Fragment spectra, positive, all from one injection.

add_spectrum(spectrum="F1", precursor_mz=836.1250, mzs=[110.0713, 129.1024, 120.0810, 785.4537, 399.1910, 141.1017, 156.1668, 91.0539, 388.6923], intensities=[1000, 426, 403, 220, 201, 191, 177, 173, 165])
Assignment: Low-mass fragments fit 141.1017 C7H13N2O+, 129.1024 C6H13N2O+, 120.0810 C8H10N+, 110.0713 C5H8N3+, 91.0539 C7H7+. The spectrum may be mixed. Retention 15.3 min. CE 50.

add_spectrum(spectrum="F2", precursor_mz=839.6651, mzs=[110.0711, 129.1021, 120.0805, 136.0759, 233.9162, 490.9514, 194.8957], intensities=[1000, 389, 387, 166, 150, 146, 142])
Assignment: Low-mass fragments fit 136.0759 C8H10NO+, 129.1021 C6H13N2O+, 120.0805 C8H10N+, 110.0711 C5H8N3+. The spectrum may be mixed. Retention 15.3 min. CE 50.

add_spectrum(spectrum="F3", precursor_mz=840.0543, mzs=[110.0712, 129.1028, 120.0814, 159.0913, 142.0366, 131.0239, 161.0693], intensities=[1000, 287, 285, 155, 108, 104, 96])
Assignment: Low-mass fragments fit 159.0913 C10H11N2+, 110.0712 C5H8N3+. The spectrum may be mixed. Retention 15.3 min. CE 50.

add_spectrum(spectrum="F4", precursor_mz=172.1328, mzs=[67.0543, 109.1012, 97.3756, 98.0503, 154.6754, 113.7216, 42.2079], intensities=[1000, 901, 327, 323, 315, 298, 297], ion=["C5H7+", "C8H13+ (loss of CH5NO2)", "", "", "", "", ""])
Assignment: Ion formula C9H18NO2+; adduct and structure open. Retention 15.3 min. CE 50.

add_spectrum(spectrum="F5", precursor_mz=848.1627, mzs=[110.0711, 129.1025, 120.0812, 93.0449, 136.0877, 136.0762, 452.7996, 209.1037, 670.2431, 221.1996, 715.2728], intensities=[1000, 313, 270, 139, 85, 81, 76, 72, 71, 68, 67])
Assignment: Low-mass fragments fit 129.1025 C6H13N2O+, 110.0711 C5H8N3+, 93.0449 C5H5N2+. Retention 15.3 min. CE 50.

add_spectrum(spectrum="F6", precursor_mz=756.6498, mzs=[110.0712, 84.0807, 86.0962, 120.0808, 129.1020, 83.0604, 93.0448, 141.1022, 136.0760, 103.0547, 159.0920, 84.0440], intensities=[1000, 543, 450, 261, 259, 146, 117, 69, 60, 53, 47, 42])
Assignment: Low-mass fragments fit 141.1022 C7H13N2O+, 136.0760 C8H10NO+, 129.1020 C6H13N2O+, 120.0808 C8H10N+, 110.0712 C5H8N3+, 93.0448 C5H5N2+, 86.0962 C5H12N+, 84.0807 C5H10N+, 83.0604 C4H7N2+. The spectrum may be mixed. Retention 15.3 min. CE 50.

add_spectrum(spectrum="F7", precursor_mz=132.1016, charge="1+", mzs=[86.0963, 44.0494, 69.0698, 132.1021], intensities=[1000, 154, 71, 43], ion=["C5H12N+ (loss of CH2O2)", "C2H6N+ (loss of C4H8O2)", "C5H9+ (loss of CH5NO2)", "precursor"])
Assignment: [M+H]+ of C6H13NO2; probably Leucine, CC(C)CC(N)C(=O)O or a near isomer. Likely class: Carboxylic acids and derivatives. Retention 15.3 min. CE 50.
Structure candidates for C6H13NO2 [M+H]+, most likely first: Leucine, CC(C)CC(N)C(=O)O 0.82 | other 0.18

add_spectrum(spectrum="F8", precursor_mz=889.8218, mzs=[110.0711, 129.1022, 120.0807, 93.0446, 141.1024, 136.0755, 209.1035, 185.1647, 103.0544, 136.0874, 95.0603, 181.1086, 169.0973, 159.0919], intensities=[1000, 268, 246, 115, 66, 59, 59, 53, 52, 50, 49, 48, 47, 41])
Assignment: Low-mass fragments fit 141.1024 C7H13N2O+, 136.0755 C8H10NO+, 129.1022 C6H13N2O+, 120.0807 C8H10N+, 110.0711 C5H8N3+, 103.0544 C8H7+, 93.0446 C5H5N2+. The spectrum may be mixed. Retention 15.3 min. CE 50.

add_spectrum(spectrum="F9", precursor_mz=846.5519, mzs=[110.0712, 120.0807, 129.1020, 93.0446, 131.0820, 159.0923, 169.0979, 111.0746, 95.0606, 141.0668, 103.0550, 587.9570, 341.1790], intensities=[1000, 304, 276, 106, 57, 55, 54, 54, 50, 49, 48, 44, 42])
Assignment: Low-mass fragments fit 129.1020 C6H13N2O+, 120.0807 C8H10N+, 110.0712 C5H8N3+, 93.0446 C5H5N2+. The spectrum may be mixed. Retention 15.3 min. CE 50.

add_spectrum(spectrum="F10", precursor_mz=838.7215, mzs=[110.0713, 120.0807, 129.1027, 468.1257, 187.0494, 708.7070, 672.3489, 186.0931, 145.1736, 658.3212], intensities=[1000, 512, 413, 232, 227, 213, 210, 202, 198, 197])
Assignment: Low-mass fragments fit 120.0807 C8H10N+, 110.0713 C5H8N3+. The spectrum may be mixed. Retention 15.3 min. CE 50.

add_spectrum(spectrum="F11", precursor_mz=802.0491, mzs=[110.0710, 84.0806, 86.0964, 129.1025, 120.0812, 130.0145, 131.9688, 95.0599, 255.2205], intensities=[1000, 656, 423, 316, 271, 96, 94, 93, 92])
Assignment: Low-mass fragments fit 129.1025 C6H13N2O+, 110.0710 C5H8N3+, 95.0599 C5H7N2+, 86.0964 C5H12N+, 84.0806 C5H10N+. Retention 15.3 min. CE 50.

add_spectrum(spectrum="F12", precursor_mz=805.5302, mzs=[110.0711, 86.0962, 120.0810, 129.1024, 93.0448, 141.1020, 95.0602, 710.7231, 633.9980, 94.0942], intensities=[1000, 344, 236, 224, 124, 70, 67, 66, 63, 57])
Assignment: Low-mass fragments fit 141.1020 C7H13N2O+, 129.1024 C6H13N2O+, 120.0810 C8H10N+, 110.0711 C5H8N3+, 95.0602 C5H7N2+, 93.0448 C5H5N2+, 86.0962 C5H12N+. The spectrum may be mixed. Retention 15.3 min. CE 50.

add_spectrum(spectrum="F13", precursor_mz=239.1484, charge="1+", mzs=[89.0599, 228.4291, 216.4851], intensities=[1000, 429, 312], ion=["C4H9O2+", "", ""])
Assignment: Ion formula C10H23O6+; adduct and structure open. A better scan would help confirm this. Retention 15.3 min. CE 50.
Structure candidates for C10H22O6 [M+H]+, most likely first: pentaethylene glycol, OCCOCCOCCOCCOCCO 0.42 | other 0.58

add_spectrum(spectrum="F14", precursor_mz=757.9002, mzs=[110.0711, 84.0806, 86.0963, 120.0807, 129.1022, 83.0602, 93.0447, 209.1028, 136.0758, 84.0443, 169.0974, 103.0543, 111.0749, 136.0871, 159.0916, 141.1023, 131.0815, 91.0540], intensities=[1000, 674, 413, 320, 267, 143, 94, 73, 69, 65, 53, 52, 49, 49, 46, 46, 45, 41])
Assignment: Low-mass fragments fit 169.0974 C8H13N2O2+, 136.0758 C8H10NO+, 129.1022 C6H13N2O+, 120.0807 C8H10N+, 110.0711 C5H8N3+, 103.0543 C8H7+, 93.0447 C5H5N2+, 86.0963 C5H12N+, 84.0806 C5H10N+, 84.0443 C4H6NO+, 83.0602 C4H7N2+. Retention 15.3 min. CE 50.

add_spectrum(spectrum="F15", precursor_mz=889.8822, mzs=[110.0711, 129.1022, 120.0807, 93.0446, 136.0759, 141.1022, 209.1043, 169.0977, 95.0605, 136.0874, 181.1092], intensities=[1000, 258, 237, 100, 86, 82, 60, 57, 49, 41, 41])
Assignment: Low-mass fragments fit 141.1022 C7H13N2O+, 136.0759 C8H10NO+, 129.1022 C6H13N2O+, 120.0807 C8H10N+, 110.0711 C5H8N3+, 93.0446 C5H5N2+. The spectrum may be mixed. Retention 15.3 min. CE 50.

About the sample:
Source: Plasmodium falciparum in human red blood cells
MS platform: Thermo Orbitrap Exploris 240
This injection: dose: 41 µM; time: 8 h; health: infected; strain: PfD7-GFP; material: red blood cells; chromatography: HILIC; Atlantis Premier BEH Z-HILIC (100 x 2.1mm, 1.7um)
Study: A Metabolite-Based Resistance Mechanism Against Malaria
